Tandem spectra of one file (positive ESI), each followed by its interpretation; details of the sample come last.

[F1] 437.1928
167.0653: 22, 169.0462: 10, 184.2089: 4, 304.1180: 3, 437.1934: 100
Best ion formula, uncertain: C24H30NaO6+. A better scan would help confirm this. Elutes at 783 s.

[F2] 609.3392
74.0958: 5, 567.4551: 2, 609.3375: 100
Best ion formula, uncertain: C34H50NaO8+. A better scan would help confirm this. Elutes at 783 s.

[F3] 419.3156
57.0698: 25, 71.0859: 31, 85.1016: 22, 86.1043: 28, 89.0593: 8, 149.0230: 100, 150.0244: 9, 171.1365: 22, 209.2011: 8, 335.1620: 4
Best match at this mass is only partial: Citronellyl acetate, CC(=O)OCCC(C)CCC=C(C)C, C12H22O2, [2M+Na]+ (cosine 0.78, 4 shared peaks). Tentative formulas, best first: C26H43O4+ (score 0.81, explains 53%). If C26H43O4+: assigned ions: 149.0230 C8H5O3+, 85.1016 C6H13+, 71.0859 C5H11+, 57.0698 C4H9+. Elutes at 798 s.

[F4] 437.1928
57.0708: 14 [C4H9+], 95.0842: 12, 133.0853: 15, 195.1236: 9 [C8H19O5+], 205.1086: 12, 225.0729: 12 [C9H14NaO5+], 422.3581: 4, 437.1927: 100 [precursor]
Best ion formula, uncertain: C24H30NaO6+. A better scan would help confirm this. (p = 0.86). Elutes at 805 s.

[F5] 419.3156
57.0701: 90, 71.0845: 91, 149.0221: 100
Ion formula C26H43O4+; adduct and structure open. A better scan would help confirm this. Elutes at 813 s.

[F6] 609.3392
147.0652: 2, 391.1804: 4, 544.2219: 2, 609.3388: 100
Best ion formula, uncertain: C34H50NaO8+. A better scan would help confirm this. Elutes at 821 s.

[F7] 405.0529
141.0699: 14 [C11H9+], 152.0609: 27, 183.0258: 11 [C12H7S+], 184.0336: 100 [C12H8S+•], 185.0410: 44 [C12H9S+], 186.0442: 9, 217.9941: 8, 219.0021: 15 [C12H8ClS+ (C12H10S lost)], 260.0636: 25, 261.0702: 8
Best ion formula, uncertain: C24H18ClS2+. (p = 0.75). Elutes at 842 s.

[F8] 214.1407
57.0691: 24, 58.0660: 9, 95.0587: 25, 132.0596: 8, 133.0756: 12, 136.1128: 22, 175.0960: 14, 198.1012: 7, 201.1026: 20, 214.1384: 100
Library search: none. No formula scored well. Small ions: 57.0691 C4H9+. Elutes at 849 s.

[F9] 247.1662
83.0609: 7 [C4H7N2+ (C8H12N4 lost)], 124.0864: 100 [C6H10N3+ (C6H9N3 lost)], 125.0899: 21, 148.0852: 13
Best ion formula, uncertain: C12H19N6+. A better scan would help confirm this. (p = 0.90). Elutes at 860 s.

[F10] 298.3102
57.0695: 4 [C4H9+], 58.0653: 8 [C3H8N+], 71.0867: 3, 72.0804: 2 [C4H10N+], 84.0813: 4 [C5H10N+], 85.1014: 2 [C6H13+], 100.0751: 3 [C5H10NO+ (C14H30 lost)], 102.0915: 4 [C5H12NO+ (C14H28 lost)], 240.2659: 5, 298.3100: 100 [precursor]
Ion formula C19H40NO+; adduct and structure open. A better scan would help confirm this. (p = 0.97). Elutes at 875 s.
Structure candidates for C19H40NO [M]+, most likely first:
dimethyl-(oxiran-2-ylmethyl)-tetradecylazanium, CCCCCCCCCCCCCC[N+](C)(C)CC1CO1: 12%
other: 88%

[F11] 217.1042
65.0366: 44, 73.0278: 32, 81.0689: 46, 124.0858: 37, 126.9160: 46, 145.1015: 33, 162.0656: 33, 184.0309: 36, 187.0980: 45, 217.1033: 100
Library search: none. No formula scored well. Small ions: 145.1015 C11H13+. Elutes at 876 s.

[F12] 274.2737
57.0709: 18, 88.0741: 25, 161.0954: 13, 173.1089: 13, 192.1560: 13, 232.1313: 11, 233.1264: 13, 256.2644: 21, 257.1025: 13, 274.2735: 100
Ion formula C16H36NO2+; adduct and structure open. Elutes at 885 s.

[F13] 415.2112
77.0396: 17, 91.0527: 11, 103.0541: 8 [C8H7+], 104.0592: 8, 107.0832: 12, 115.0518: 11, 119.0848: 100 [C9H11+], 120.0886: 23, 232.8303: 9, 289.8016: 7
Ion formula C24H31O6+; adduct and structure open. A better scan would help confirm this. (p = 0.95). Elutes at 887 s.

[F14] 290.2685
57.0692: 41 [C4H9+], 58.0644: 54 [C3H8N+], 69.0340: 25 [C4H5O+], 74.0598: 35 [C3H8NO+], 79.0526: 23, 106.0839: 19, 108.0810: 20 [C7H10N+ (C9H26O3 lost)], 122.0769: 23, 242.2466: 100 [C15H32NO+ (CH4O2 lost)], 290.2688: 85 [precursor]
Best ion formula, uncertain: C16H36NO3+. (p = 0.85). Elutes at 887 s.
Structure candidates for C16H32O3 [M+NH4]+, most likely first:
16-hydroxypalmitic acid, O=C(O)CCCCCCCCCCCCCCCO: 24%
hydroxyhexadecanoate, CCCCCCCCCCCCCCC(O)C(=O)O: 4%
other: 72%

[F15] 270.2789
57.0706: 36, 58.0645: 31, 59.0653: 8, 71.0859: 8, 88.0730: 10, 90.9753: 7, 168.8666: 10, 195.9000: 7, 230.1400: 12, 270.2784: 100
Ion C17H36NO+, likely [M+H]+ of C17H35NO; structure open. Elutes at 889 s.

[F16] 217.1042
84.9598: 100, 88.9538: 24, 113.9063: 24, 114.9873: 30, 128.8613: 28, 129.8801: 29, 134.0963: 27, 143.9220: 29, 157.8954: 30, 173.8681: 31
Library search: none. No formula scored well. Elutes at 898 s.

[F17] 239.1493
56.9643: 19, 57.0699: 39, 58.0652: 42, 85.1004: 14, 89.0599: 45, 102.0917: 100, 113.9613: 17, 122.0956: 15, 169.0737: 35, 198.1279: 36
Best ion formula, uncertain: C10H23O6+. The call may need more than this one scan. Some main peaks are unassigned, so the spectrum may be mixed. Elutes at 906 s.

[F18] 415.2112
91.0534: 14 [C7H7+], 119.0850: 100 [C9H11+], 120.0884: 20, 177.1111: 9, 263.8692: 13, 285.1470: 13 [C18H21O3+ (C6H10O3 lost)], 289.8630: 9, 293.2659: 8, 370.8222: 11, 371.8200: 9
Ion C24H31O6+, likely [M+H]+ of C24H30O6; structure open. (p = 0.79). Elutes at 911 s.

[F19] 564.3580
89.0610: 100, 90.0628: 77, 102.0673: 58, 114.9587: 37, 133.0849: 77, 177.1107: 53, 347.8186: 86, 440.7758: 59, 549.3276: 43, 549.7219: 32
Best ion formula, uncertain: C24H54NO13+. Some main peaks are unassigned, so the spectrum may be mixed. Elutes at 922 s.

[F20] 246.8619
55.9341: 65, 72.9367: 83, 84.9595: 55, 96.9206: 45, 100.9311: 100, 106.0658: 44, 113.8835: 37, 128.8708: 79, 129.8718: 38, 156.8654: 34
Reads as inorganic or metal-containing ion. (p = 0.65). Elutes at 922 s.

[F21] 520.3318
60.9573: 35, 85.1004: 100 [C6H13+], 85.1354: 4, 102.9242: 52
[M+NH4]+ of C22H46O12, probably undecaethylene glycol, OCCOCCOCCOCCOCCOCCOCCOCCOCCOCCOCCO. A better scan would help confirm this. (p = 0.87). Elutes at 925 s.
Structure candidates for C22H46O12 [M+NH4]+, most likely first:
undecaethylene glycol, OCCOCCOCCOCCOCCOCCOCCOCCOCCOCCOCCO: 87%
other: 13%

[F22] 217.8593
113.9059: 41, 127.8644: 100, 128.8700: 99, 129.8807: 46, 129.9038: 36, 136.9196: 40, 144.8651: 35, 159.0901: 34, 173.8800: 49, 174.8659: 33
Reads as inorganic or metal-containing ion. (p = 0.65). Elutes at 926 s.

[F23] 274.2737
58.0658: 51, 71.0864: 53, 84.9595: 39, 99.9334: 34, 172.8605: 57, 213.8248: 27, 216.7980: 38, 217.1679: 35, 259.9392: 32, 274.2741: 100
Best ion formula, uncertain: C16H36NO2+. Some main peaks are unassigned, so the spectrum may be mixed. Elutes at 927 s.

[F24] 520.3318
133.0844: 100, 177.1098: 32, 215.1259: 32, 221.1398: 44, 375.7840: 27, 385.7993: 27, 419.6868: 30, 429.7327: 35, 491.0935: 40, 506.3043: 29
Best ion formula, uncertain: C22H50NO12+. Some main peaks are unassigned, so the spectrum may be mixed. Elutes at 928 s.

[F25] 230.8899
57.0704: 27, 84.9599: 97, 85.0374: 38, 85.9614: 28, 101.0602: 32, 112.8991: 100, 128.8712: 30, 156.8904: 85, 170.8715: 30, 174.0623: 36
Best ion formula, uncertain: C4HBrNaO5+. A better scan would help confirm this. Some main peaks are unassigned, so the spectrum may be mixed. Elutes at 929 s.

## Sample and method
Mass spectrometer: 6545 Q-TOF LC/MS
Run type: blank
Method: Agilent 6545 Q-TOF LC/MS
Title: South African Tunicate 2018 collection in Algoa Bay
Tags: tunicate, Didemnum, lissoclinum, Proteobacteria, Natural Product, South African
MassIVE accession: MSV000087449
